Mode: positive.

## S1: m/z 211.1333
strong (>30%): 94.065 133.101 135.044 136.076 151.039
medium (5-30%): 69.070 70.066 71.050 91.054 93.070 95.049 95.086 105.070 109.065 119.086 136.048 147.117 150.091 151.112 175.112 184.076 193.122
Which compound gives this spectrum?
Ion C12H19O3+, likely [M+H]+ of C12H18O3; structure open. Some main peaks are unassigned, so the spectrum may be mixed. RT 1.9 min.

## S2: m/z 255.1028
strong (>30%): 105.034 [C7H5O+] 209.096 [C15H13O+ (loss of CH2O2)]
medium (5-30%): 81.070 [C6H9+] 84.081 109.065 [C7H9O+] 120.081 177.055 [C10H9O3+ (loss of C6H6)] 192.102 210.099 255.102 [C16H15O3+ (precursor)]
weak (<5%): 95.049 [C6H7O+] 107.086 [C8H11+] 111.081 130.050 130.087 131.048 162.022 166.033 166.087 173.133 194.072 219.138
Identity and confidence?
[M+H]+ of C16H14O3; probably Ketoprofen, CC(C(=O)O)c1cccc(C(=O)c2ccccc2)c1 or a near isomer. (p = 0.72). RT 1.9 min.
Chance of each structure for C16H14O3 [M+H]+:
0.43 Ketoprofen, CC(C(=O)O)c1cccc(C(=O)c2ccccc2)c1
0.18 2-(9H-xanthen-2-yl)propanoic acid, CC(C(=O)O)c1ccc2c(c1)Cc1ccccc1O2
0.04 4-benzoyl-1,2,3,3a-tetrahydropentalene-1-carboxylic acid, O=C(C1=CC=C2C(C(=O)O)CCC12)c1ccccc1
0.35 other

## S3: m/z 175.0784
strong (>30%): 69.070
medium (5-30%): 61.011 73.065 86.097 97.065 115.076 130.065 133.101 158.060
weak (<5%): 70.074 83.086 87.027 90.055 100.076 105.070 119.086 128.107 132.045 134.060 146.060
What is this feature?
Small ions: 73.065 C4H9O+, 69.070 C5H9+. RT 1.8 min.

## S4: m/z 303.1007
strong (>30%): 85.029 [C4H5O2+] 122.027 [C3H8NO2S+] 139.039 [C7H7O3+] 172.043 [C7H10NO2S+] 215.085 [C9H15N2O2S+ (loss of C3H4O3)]
medium (5-30%): 76.022 [C2H6NS+] 84.045 [C4H6NO+] 88.040 [C3H6NO2+] 95.086 [C7H11+] 111.044 [C6H7O2+] 130.050 [C5H8NO3+] 130.065 [C9H8N+] 140.043 141.091 [C8H13O2+] 164.038 [C5H10NO3S+] 170.064 [C8H12NOS+] 197.074 [C9H13N2OS+] 198.059 [C9H12NO2S+] 244.064 [C10H14NO4S+ (loss of C2H5NO)] 257.096 [C11H17N2O3S+ (loss of CH2O2)] 261.090 [C10H17N2O4S+ (loss of C2H2O)] 262.990
What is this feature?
Ion C12H19N2O5S+, likely [M+H]+ of C12H18N2O5S; structure open. Class: Carboxylic acids and derivatives. A better scan would help confirm this. (p = 0.80). RT 1.9 min.

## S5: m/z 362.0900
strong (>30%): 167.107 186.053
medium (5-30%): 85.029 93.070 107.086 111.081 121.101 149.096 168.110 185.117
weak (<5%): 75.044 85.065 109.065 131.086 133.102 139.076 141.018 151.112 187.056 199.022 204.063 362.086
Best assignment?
Tentative formulas, best first: C14H20NO8S+ 0.56; C16H17N3O5P+ 0.41. Assuming C14H20NO8S+: assigned ions: 199.022 C12H7OS+, 185.117 C10H17O3+, 167.107 C10H15O2+, 149.096 C10H13O+, 121.101 C9H13+, 111.081 C7H11O+, 107.086 C8H11+, 93.070 C7H9+, 85.065 C5H9O+, 85.029 C4H5O2+. RT 1.9 min.

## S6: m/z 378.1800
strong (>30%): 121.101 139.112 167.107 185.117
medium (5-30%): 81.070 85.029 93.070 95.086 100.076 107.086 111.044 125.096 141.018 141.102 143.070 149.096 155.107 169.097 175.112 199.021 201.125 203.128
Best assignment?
Small ions: 155.107 C9H15O2+, 121.101 C9H13+, 107.086 C8H11+, 95.086 C7H11+, 93.070 C7H9+, 85.029 C4H5O2+, 81.070 C6H9+. RT 1.9 min.

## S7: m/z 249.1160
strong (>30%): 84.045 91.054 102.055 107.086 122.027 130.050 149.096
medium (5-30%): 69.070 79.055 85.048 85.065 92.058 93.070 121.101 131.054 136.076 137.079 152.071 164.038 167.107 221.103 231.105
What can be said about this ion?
Mass differences fit H2O to 231.105. Small ions: 121.101 C9H13+, 107.086 C8H11+, 93.070 C7H9+, 91.054 C7H7+, 85.065 C5H9O+, 79.055 C6H7+, 69.070 C5H9+. Commonly read as 91.054 (benzyl or tropylium), though other structures fit. RT 1.8 min.

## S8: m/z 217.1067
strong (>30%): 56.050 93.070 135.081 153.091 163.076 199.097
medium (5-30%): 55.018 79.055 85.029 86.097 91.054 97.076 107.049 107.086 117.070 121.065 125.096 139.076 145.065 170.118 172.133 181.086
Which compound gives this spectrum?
Mass differences fit H2O to 199.097, 2 H2O to 181.086, 3 H2O to 163.076, CH2O2 + H2O to 153.091. Small ions: 107.086 C8H11+, 97.076 C5H9N2+, 93.070 C7H9+, 86.097 C5H12N+, 85.029 C4H5O2+, 79.055 C6H7+, 56.050 C3H6N+, 55.018 C3H3O+. RT 1.9 min.

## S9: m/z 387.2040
strong (>30%): 119.086 [C9H11+] 133.101 [C10H13+] 175.148 [C13H19+] 177.055 [C10H9O3+] 195.065 [C10H11O4+]
medium (5-30%): 81.070 [C6H9+] 85.029 [C4H5O2+] 93.070 [C7H9+] 95.086 [C7H11+] 105.070 [C8H9+] 107.086 [C8H11+] 135.117 [C10H15+] 141.018 [C6H5O4+] 147.117 [C11H15+] 151.112 [C10H15O+] 175.113 [C12H15O+] 176.152 193.122 [C12H17O2+] 193.158 211.132
weak (<5%): 99.081 [C6H11O+] 134.105
What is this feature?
Ion C19H31O8+, likely [M+H]+ of C19H30O8; structure open. (p = 0.78). RT 1.9 min.

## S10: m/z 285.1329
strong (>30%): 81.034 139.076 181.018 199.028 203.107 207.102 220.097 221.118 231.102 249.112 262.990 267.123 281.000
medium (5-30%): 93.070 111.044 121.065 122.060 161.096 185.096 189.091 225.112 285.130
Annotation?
Mass differences fit H2O to 267.123, 2 H2O to 249.112, 3 H2O to 231.102, CH2O2 + H2O to 221.118. Small ions: 122.060 C7H8NO+, 93.070 C7H9+, 81.034 C5H5O+. RT 1.9 min.

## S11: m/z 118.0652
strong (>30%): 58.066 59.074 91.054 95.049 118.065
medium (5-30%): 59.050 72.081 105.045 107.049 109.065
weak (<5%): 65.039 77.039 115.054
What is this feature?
Ion formula C8H8N+; adduct and structure open. RT 1.9 min.

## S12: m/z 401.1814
strong (>30%): 95.086 [C7H11+] 123.081 [C8H11O+] 135.117 [C10H15+] 149.096 [C10H13O+] 189.128 [C13H17O+] 207.138 [C13H19O2+]
medium (5-30%): 67.055 [C5H7+] 85.065 [C5H9O+] 86.097 107.086 [C8H11+] 113.060 [C6H9O2+] 119.086 [C9H11+] 121.101 [C9H13+] 137.096 [C9H13O+] 147.117 [C11H15+] 151.076 [C9H11O2+] 151.148 [C11H19+] 161.133 [C12H17+] 163.112 [C11H15O+] 165.128 [C11H17O+] 179.143 [C12H19O+] 225.110
Best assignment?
Ion C19H29O9+, likely [M+H]+ of C19H28O9; structure open. (p = 0.85). RT 1.9 min.

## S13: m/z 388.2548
strong (>30%): 89.060 [C4H9O2+] 133.086 [C6H13O3+]
medium (5-30%): 177.055 [C10H9O3+] 177.112 [C8H17O4+] 195.065 [C10H11O4+] 371.228 [C16H35O9+ (loss of NH3)]
weak (<5%): 87.044 107.070 177.164 221.139 283.175 327.202
What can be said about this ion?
Likely Octaethylene glycol, OCCOCCOCCOCCOCCOCCOCCOCCO (C16H34O9, [M+NH4]+). Class: Organooxygen compounds. (p = 0.73). RT 1.9 min.
Chance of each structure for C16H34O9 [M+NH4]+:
0.73 Octaethylene glycol, OCCOCCOCCOCCOCCOCCOCCOCCO
0.27 other

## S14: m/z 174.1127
strong (>30%): 86.097 [C5H12N+ (loss of C3H4O3)] 128.107 [C7H14NO+ (loss of CH2O2)]
medium (5-30%): 69.070 [C5H9+] 132.102 [C6H14NO2+ (loss of C2H2O)]
weak (<5%): 87.100 100.076 146.060
Identity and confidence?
[M+H]+ of C8H15NO3; a weak lead is N-acetyl-l-leucine, CC(=O)NC(CC(C)C)C(=O)O or something close to it. Class: Carboxylic acids and derivatives. (p = 0.63). RT 1.9 min.
Chance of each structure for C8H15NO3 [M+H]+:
0.63 N-acetyl-l-leucine, CC(=O)NC(CC(C)C)C(=O)O
0.06 N-Acetyl-allo-isoleucine, CCC(C)C(NC(C)=O)C(=O)O
0.06 N-acetyl-d-norleucine, CCCCC(NC(C)=O)C(=O)O
0.25 other

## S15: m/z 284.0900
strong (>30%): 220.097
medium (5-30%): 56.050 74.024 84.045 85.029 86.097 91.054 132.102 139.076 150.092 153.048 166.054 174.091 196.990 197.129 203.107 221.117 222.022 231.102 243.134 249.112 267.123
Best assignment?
Small ions: 132.102 C6H14NO2+, 91.054 C7H7+, 86.097 C5H12N+, 85.029 C4H5O2+, 84.045 C4H6NO+, 74.024 C2H4NO2+, 56.050 C3H6N+. RT 1.9 min.

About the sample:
Species: Homo sapiens
Acquired on: Q Exactive
Study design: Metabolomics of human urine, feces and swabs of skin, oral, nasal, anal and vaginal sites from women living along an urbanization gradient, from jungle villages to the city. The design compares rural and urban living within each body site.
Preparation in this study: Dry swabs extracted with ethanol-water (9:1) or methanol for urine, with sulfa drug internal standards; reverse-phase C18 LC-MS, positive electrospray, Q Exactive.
Run details: clinical group: healthy; extract: methanol; method: C18 positive ESI, Q Exactive; material: urine
Dataset: Amerindians UrbanizationGradient
Repository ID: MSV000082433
